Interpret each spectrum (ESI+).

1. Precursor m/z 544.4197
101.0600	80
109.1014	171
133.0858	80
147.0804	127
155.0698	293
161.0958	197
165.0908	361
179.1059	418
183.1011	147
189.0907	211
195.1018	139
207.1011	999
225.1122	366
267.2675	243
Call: Small ions: 155.0698 C8H11O3+, 133.0858 C6H13O3+, 109.1014 C8H13+, 101.0600 C5H9O2+. Formula: undetermined. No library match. tR 7.5 min.

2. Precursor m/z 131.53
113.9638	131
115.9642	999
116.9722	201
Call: Likely inorganic or metal-containing ion. tR 7.3 min.

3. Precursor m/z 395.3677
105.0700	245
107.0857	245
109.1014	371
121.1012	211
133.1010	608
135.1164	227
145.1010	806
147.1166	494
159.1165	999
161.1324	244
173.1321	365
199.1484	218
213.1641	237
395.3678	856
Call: Small ions: 173.1321 C13H17+, 161.1324 C12H17+, 159.1165 C12H15+, 147.1166 C11H15+, 145.1010 C11H13+, 135.1164 C10H15+, 133.1010 C10H13+, 109.1014 C8H13+, 107.0857 C8H11+, 105.0700 C8H9+. Formula: undetermined. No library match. tR 7.3 min.

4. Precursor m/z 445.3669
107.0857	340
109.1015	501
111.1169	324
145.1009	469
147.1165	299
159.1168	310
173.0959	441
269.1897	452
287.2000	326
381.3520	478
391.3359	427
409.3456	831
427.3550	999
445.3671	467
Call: Small ions: 159.1168 C12H15+, 147.1165 C11H15+, 145.1009 C11H13+, 111.1169 C8H15+, 109.1015 C8H13+, 107.0857 C8H11+. Formula: undetermined. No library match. tR 7.3 min.

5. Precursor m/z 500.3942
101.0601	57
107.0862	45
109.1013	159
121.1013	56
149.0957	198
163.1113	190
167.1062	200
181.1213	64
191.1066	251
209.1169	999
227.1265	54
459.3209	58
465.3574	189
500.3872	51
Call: Small ions: 163.1113 C11H15O+, 149.0957 C10H13O+, 109.1013 C8H13+, 101.0601 C5H9O2+. Formula: undetermined. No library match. tR 7.5 min.

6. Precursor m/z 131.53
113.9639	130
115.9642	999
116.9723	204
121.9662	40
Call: Likely inorganic or metal-containing ion. tR 7.4 min.

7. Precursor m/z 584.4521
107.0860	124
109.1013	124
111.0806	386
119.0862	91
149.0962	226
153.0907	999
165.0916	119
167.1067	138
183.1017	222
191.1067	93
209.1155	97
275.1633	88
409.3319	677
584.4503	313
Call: Small ions: 167.1067 C10H15O2+, 149.0962 C10H13O+, 111.0806 C7H11O+, 109.1013 C8H13+, 107.0860 C8H11+. Formula: undetermined. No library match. tR 7.5 min.

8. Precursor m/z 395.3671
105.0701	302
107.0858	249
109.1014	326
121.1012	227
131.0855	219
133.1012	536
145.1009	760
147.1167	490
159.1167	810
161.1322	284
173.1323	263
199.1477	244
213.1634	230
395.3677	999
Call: Small ions: 173.1323 C13H17+, 161.1322 C12H17+, 159.1167 C12H15+, 147.1167 C11H15+, 145.1009 C11H13+, 133.1012 C10H13+, 131.0855 C10H11+, 109.1014 C8H13+, 107.0858 C8H11+, 105.0701 C8H9+. Formula: undetermined. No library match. tR 7.4 min.

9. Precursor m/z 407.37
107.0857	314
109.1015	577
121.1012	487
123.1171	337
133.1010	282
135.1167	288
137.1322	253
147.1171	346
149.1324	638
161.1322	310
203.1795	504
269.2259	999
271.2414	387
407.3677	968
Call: Small ions: 161.1322 C12H17+, 149.1324 C11H17+, 147.1171 C11H15+, 137.1322 C10H17+, 135.1167 C10H15+, 133.1010 C10H13+, 123.1171 C9H15+, 109.1015 C8H13+, 107.0857 C8H11+. Formula: undetermined. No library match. tR 7.6 min.

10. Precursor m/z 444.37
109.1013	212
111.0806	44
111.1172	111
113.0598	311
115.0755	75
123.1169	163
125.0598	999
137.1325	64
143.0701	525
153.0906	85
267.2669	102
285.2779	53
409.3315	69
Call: Small ions: 143.0701 C7H11O3+, 137.1325 C10H17+, 125.0598 C7H9O2+, 123.1169 C9H15+, 115.0755 C6H11O2+, 113.0598 C6H9O2+, 111.1172 C8H15+, 109.1013 C8H13+. Formula: undetermined. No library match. tR 7.4 min.

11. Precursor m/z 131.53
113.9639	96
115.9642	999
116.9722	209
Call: Likely inorganic or metal-containing ion. tR 7.5 min.

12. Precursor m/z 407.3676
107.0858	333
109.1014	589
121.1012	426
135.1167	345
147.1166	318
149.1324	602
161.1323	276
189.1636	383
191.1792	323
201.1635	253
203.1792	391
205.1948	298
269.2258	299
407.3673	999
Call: Small ions: 161.1323 C12H17+, 149.1324 C11H17+, 147.1166 C11H15+, 135.1167 C10H15+, 109.1014 C8H13+, 107.0858 C8H11+. Formula: undetermined. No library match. tR 7.4 min.

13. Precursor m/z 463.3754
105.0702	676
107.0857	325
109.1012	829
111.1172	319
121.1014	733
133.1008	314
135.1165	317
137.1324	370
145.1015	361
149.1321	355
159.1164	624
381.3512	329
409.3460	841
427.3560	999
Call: Small ions: 159.1164 C12H15+, 149.1321 C11H17+, 145.1015 C11H13+, 137.1324 C10H17+, 135.1165 C10H15+, 133.1008 C10H13+, 111.1172 C8H15+, 109.1012 C8H13+, 107.0857 C8H11+, 105.0702 C8H9+. Formula: undetermined. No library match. tR 7.6 min.

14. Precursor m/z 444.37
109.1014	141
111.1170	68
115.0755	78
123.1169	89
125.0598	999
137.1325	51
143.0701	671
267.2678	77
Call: Small ions: 143.0701 C7H11O3+, 137.1325 C10H17+, 125.0598 C7H9O2+, 123.1169 C9H15+, 115.0755 C6H11O2+, 111.1170 C8H15+, 109.1014 C8H13+. Formula: undetermined. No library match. tR 7.5 min.

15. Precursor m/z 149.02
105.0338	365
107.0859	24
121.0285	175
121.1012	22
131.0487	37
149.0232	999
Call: Formula: undetermined. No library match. tR 7.4 min.

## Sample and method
Organisms in the study include: Homo sapiens, Felis catus
Instrument: qExactive
Sample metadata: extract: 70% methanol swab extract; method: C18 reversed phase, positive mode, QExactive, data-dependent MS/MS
Data set: Fermentation Festival Samples GNPS
Keywords: Fermentation
